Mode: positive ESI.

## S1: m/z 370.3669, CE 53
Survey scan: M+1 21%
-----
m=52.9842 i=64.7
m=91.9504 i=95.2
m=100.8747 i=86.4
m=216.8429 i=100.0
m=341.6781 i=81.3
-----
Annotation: The ion is C23H48NO2+. A better scan would help confirm this. Some main peaks are unassigned, so the spectrum may be mixed. Observed at 29.3 min.

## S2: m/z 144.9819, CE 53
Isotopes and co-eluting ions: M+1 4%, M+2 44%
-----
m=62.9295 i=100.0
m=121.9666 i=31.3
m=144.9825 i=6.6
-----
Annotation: Likely inorganic or metal-containing ion. Observed at 29.3 min.

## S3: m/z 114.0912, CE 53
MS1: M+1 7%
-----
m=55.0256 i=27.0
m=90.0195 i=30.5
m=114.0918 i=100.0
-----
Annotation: Best ion formula, uncertain: C6H12NO+. A better scan would help confirm this. Observed at 29.2 min.

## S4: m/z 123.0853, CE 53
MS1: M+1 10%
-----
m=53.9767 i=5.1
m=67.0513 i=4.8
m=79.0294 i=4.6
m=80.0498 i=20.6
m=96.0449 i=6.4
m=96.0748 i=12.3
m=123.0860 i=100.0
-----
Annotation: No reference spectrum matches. No formula scored well. Precursor loses HCN to 96.0748. Observed at 29.3 min.

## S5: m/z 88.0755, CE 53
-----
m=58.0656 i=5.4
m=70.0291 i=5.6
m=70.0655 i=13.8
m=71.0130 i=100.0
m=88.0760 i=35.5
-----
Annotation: Likely formula C4H9NO ([M+H]+, ion C4H10NO+). Some main peaks are unassigned, so the spectrum may be mixed. The spectrum may be mixed. Observed at 29.2 min.

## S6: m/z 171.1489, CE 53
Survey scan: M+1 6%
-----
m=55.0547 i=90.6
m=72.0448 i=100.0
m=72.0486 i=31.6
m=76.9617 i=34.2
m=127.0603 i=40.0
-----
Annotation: Likely formula C9H18N2O ([M+H]+, ion C9H19N2O+). Observed at 29.2 min.
Peak formulas, by exact mass: 55.0547 C4H7+; 72.0448 C3H6NO+ loss of C6H13N
Ranked candidates for C9H18N2O [M+H]+: 3-Cyclohexyl-1,1-dimethylurea, CN(C)C(=O)NC1CCCCC1 (25%); other (75%)

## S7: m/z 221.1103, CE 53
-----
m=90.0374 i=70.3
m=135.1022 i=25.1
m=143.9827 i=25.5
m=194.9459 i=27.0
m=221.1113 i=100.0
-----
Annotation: [M+H]+ of C12H16N2S, probably Xylazine, Cc1cccc(C)c1NC1=NCCCS1. Observed at 29.3 min.

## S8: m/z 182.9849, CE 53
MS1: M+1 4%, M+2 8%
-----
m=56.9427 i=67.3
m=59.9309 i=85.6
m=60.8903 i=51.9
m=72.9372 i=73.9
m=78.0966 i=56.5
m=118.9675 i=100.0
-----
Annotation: Likely inorganic or metal-containing ion. Observed at 29.2 min.

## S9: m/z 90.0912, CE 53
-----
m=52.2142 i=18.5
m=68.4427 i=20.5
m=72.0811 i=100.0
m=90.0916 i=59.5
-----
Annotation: [M+H]+ of C4H11NO, probably Dimethylethanolamine, CN(C)CCO. Likely class: Organonitrogen compounds. A better scan would help confirm this. The spectrum may be mixed. Observed at 29.3 min.
Peak formulas, by exact mass: 72.0811 C4H10N+ loss of H2O; 90.0916 C4H12NO+ (precursor)
Ranked candidates for C4H11NO [M+H]+: Dimethylethanolamine, CN(C)CCO (72%); other (28%)

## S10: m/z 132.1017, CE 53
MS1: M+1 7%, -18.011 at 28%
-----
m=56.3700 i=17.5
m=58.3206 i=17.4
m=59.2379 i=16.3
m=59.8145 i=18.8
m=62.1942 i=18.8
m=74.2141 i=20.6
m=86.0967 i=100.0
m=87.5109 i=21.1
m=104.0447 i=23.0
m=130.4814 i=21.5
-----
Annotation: The ion is C6H14NO2+. A better scan would help confirm this. Some main peaks are unassigned, so the spectrum may be mixed. Observed at 29.3 min.

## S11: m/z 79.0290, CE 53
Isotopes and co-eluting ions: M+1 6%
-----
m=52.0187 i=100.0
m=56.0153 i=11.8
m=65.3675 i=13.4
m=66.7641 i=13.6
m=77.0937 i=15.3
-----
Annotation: Likely formula C4H2N2 ([M+H]+, ion C4H3N2+). Observed at 29.2 min.
Peak formulas, by exact mass: 52.0187 C3H2N+ loss of HCN
Ranked candidates for C4H2N2 [M+H]+: fumaronitrile, N#CC=CC#N (12%); 2,6-diazabicyclo[2.2.0]hexa-1(6),2,4-triene, c1nc2ncc1-2 (3%); other (85%)

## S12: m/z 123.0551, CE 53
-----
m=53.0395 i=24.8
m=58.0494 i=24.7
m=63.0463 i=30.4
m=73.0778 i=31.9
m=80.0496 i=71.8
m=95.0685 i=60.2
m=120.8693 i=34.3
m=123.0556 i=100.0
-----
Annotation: [M+H]+ of C6H6N2O; best candidate, uncertain: Nicotinamide, NC(=O)c1cccnc1. The spectrum may be mixed. Observed at 29.3 min.

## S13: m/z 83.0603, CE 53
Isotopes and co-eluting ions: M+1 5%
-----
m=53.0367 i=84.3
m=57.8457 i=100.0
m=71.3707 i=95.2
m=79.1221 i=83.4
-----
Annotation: The ion is C4H7N2+. A better scan would help confirm this. Some main peaks are unassigned, so the spectrum may be mixed. Observed at 29.3 min.

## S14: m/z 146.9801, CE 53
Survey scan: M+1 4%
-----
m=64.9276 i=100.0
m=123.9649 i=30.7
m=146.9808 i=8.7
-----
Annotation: Likely inorganic or metal-containing ion. Observed at 29.2 min.

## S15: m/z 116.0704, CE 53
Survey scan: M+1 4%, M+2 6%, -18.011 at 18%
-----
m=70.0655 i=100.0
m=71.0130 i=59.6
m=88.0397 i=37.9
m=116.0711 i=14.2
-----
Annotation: [M+H]+ of C5H9NO2; best candidate, uncertain: Proline, O=C(O)C1CCCN1. Likely class: Carboxylic acids and derivatives. Observed at 29.3 min.
Peak formulas, by exact mass: 70.0655 C4H8N+ loss of CH2O2; 71.0130 C3H3O2+ loss of C2H7N; 88.0397 C3H6NO2+ loss of C2H4; 116.0711 C5H10NO2+ (precursor)
Ranked candidates for C5H9NO2 [M+H]+: Proline, O=C(O)C1CCCN1 (59%); other (41%)

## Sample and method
Source: Rattus norvegicus
Instrument: Thermo Q Exactive Orbitrap
Run details: treatment: vehicle (saline); health: control (group housed); material: serum; time: 3 weeks treatment; group: Control; chromatography: HILIC; SeQuant ZIC-HILIC (150 x 2.1mm,5um)
Project: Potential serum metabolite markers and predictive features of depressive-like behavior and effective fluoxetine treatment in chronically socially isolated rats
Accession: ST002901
